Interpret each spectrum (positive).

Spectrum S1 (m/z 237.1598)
237.1596 100 precursor
137.1073 75 C8H13N2+
101.0597 54 C5H9O2+
55.0547 26 C4H7+
208.0603 14
83.0493 11 C5H7O+
86.0965 11 C5H12N+
120.0807 10 C8H10N+
72.0810 7 C4H10N+
192.1015 7 C11H14NO2+ (C2H7N lost)
138.1109 6
59.0496 4 C3H7O+
129.1021 4 C6H13N2O+
114.1025 3
213.9227 3
191.1184 3 C11H15N2O+ (C2H6O lost)
84.0810 3 C5H10N+
Annotation: Composition C13H21N2O2+; not identified further. A better scan would help confirm this. (p = 0.96). Retention 1.5 min.

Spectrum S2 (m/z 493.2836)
493.2814 100 precursor
112.1121 35 C7H14N+
155.1177 23 C8H15N2O+
129.1386 17 C7H17N2+
72.0810 14 C4H10N+
86.0963 14 C5H12N+
70.0654 9 C4H8N+
84.0809 8 C5H10N+
464.2547 8 C27H34N3O4+ (CH3N lost)
198.1593 8 C10H20N3O+
98.0965 7 C6H12N+
212.1753 7 C11H22N3O+
251.0701 7 C16H11O3+
100.0758 7 C5H10NO+
265.0846 6
116.0708 6 C5H10NO2+
129.1018 6 C6H13N2O+
229.2041 5
240.1700 4 C12H22N3O2+
322.1415 4 C18H18N4O2+•
110.0715 4 C5H8N3+
219.9702 4
107.9562 4
249.1485 4 C15H21O3+
207.1037 4 C15H13N+•
136.0756 4 C8H10NO+
58.0657 3 C3H8N+
50.9003 3
Annotation: Ion formula probably C28H37N4O4+. A better scan would help confirm this. (p = 0.66). Retention 1.6 min.
Chance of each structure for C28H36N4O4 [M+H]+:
- O=C1C2c3cc(ccc3OC2c2ccc(O)cc2)C2CC(O)=NCCCN1CCCCNCCCN2: 0.26
- O=C1CC2NCCCNCCCCN(CCCN1)C(=O)C=Cc1ccc(O)c(c1)Oc1ccc2cc1: 0.06
- O=C1CC2NCCCNCCCCN(CCCN1)C(=O)C1c3c(cccc32)OC1c1ccc(O)cc1: 0.04
- other: 0.64

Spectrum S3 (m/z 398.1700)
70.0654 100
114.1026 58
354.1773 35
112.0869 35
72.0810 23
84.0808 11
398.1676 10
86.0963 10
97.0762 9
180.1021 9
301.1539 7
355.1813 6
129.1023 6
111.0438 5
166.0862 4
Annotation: Low-mass fragments fit 97.0762 C5H9N2+, 86.0963 C5H12N+, 84.0808 C5H10N+, 72.0810 C4H10N+, 70.0654 C4H8N+. Retention 1.6 min.

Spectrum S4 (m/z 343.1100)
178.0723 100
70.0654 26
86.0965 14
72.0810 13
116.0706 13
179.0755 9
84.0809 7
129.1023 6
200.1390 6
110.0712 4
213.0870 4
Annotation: Low-mass fragments fit 116.0706 C5H10NO2+, 86.0965 C5H12N+, 84.0809 C5H10N+, 72.0810 C4H10N+, 70.0654 C4H8N+. Candidate ion formulas, none certain: C12H20N2NaO8+ (score 0.10, explains 81%). Retention 1.6 min.

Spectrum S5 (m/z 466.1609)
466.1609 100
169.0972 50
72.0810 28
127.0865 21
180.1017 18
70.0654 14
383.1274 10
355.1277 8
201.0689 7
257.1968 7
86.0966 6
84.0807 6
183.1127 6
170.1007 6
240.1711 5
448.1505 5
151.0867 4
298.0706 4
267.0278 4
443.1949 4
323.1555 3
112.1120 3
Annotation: Candidate ion formulas, none certain: C24H24N3O7+ (score 0.57, explains 88%). If right, neutral C24H23N3O7, [M+H]+. If C24H24N3O7+: peaks explained: 448.1505 C24H22N3O6+, 355.1277 C19H19N2O5+, 323.1555 C23H19N2+, 298.0706 C16H12NO5+, 201.0689 C16H9+, 183.1127 C9H15N2O2+, 180.1017 C10H14NO2+, 169.0972 C8H13N2O2+, 151.0867 C8H11N2O+, 127.0865 C6H11N2O+, 112.1120 C7H14N+, 86.0966 C5H12N+, 84.0807 C5H10N+, 72.0810 C4H10N+, 70.0654 C4H8N+. Retention 1.6 min.

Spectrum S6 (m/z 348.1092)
348.1105 100 precursor
86.0966 63 C5H12N+
113.0056 43 C5H5OS+
70.0653 33 C4H8N+
218.1025 30 C9H16NO5+
84.0808 28 C5H10N+
129.1017 24
330.1008 23
72.0809 23 C4H10N+
116.0708 20 C5H10NO2+
112.0158 16
173.1287 15
130.0863 15 C6H12NO2+
270.0790 13 C12H16NO4S+ (H7NaO3 lost)
107.0490 13 C7H7O+
136.0756 11 C8H10NO+
269.1891 11
84.0442 10 C4H6NO+
114.1027 7
110.0713 6
56.0500 6 C3H6N+
101.0596 5 C5H9O2+
133.0969 5
288.0883 5 C10H19NNaO5S+ (C2H4O2 lost)
331.1163 4
60.0448 4 C2H6NO+
95.0860 4 C7H11+
74.0604 4 C3H8NO+
Annotation: Ion formula probably C12H23NNaO7S+. This ion alone may not settle the call. (p = 0.61). Retention 1.6 min.

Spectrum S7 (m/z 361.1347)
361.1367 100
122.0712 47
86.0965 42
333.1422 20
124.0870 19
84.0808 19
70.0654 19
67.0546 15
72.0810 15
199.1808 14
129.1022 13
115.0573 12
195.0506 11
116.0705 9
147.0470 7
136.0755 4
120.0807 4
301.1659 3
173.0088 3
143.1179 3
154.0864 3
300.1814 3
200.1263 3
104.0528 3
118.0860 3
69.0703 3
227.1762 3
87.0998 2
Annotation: Low-mass fragments fit 120.0807 C8H10N+, 118.0860 C5H12NO2+, 116.0705 C5H10NO2+, 86.0965 C5H12N+, 84.0808 C5H10N+, 72.0810 C4H10N+, 70.0654 C4H8N+, 69.0703 C5H9+, 67.0546 C5H7+. Candidate ion formulas, none certain: C13H21N4O8+ (score 0.18, explains 83%). Retention 1.6 min.

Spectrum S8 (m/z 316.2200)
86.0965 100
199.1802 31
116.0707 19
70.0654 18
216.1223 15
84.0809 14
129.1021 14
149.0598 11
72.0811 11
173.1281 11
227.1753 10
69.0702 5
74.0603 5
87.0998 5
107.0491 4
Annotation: Low-mass fragments fit 116.0707 C5H10NO2+, 86.0965 C5H12N+, 84.0809 C5H10N+, 74.0603 C3H8NO+, 72.0811 C4H10N+, 70.0654 C4H8N+, 69.0702 C5H9+. Retention 1.6 min.

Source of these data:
Species: Rattus norvegicus
Mass spectrometer: Q Exactive
Material: feces
Title: ONR RatStudy
Repository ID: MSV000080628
